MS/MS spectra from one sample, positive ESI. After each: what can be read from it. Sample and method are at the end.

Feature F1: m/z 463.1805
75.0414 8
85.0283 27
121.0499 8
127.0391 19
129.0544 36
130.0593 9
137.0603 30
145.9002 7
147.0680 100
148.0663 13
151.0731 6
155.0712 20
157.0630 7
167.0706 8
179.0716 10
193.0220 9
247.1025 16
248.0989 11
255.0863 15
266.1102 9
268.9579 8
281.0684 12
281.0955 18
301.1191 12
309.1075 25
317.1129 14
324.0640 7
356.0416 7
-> C20H31O12+; most likely C20H30O12 as [M+H]+. No structure assigned. Some main peaks are unassigned, so the spectrum may be mixed. RT = 62 s

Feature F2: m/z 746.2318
122.0292 10
163.0390 100 C9H7O3+
165.0453 11
181.0352 10 C5H9O7+
181.0584 10
242.9804 10
268.0891 27 C20H12O+•
284.0836 11 C20H12O2+•
289.0770 10 C8H17O11+
299.0943 14 C20H13NO2+•
325.0938 20 C18H15NO5+•
326.1014 14 C18H16NO5+
403.9388 10
421.1142 11 C20H21O10+
438.5145 10
509.8804 10
517.0672 10 C19H19NO16+•
532.6200 11
570.4983 9
600.1785 31
601.1786 33
606.2880 16
625.9464 9
648.9975 11
664.0731 10
714.0711 10
735.4776 10
746.2301 23 C35H40NO17+ precursor
-> Best ion formula, uncertain: C35H40NO17+. Confidence 0.55. RT = 135 s

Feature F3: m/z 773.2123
85.0272 7
86.0589 6
147.0620 9
163.0603 16 C6H11O5+
171.0657 5 C8H11O4+
255.0642 5 C15H11O4+
281.2527 7
283.0992 6
287.0369 6
303.0491 100 C15H11O7+
304.0554 14
347.9493 6
410.1183 8
415.0773 7
416.8950 5
467.0961 6
508.4416 5
511.9076 6
526.8917 6
535.0955 6 C20H23O17+
535.9365 7
540.2766 7
561.0518 7
596.1487 8
601.8987 7
616.8054 6
627.1049 6 C22H27O21+
629.1425 7
-> [M+H]+ of C33H40O21; probably quercetin-3-O-glc-1-3-rham-1-6-glucoside, CC1OC(OCC2OC(Oc3c(-c4ccc(O)c(O)c4)oc4cc(O)cc(O)c4c3=O)C(O)C(O)C2O)C(O)C(OC2OC(CO)C(O)C(O)C2O)C1O or a near isomer. Likely class: Flavonoids. Confidence 0.74. RT = 159 s

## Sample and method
Species: Homo sapiens
Mass spectrometer: impact
Study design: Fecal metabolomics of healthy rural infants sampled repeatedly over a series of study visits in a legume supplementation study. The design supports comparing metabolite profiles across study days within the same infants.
Time: day 24
Clinical group: healthy
Extract: ethanol-water (9:1)
Method: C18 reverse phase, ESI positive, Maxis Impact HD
Material: feces
Title: Malawi Legume Study
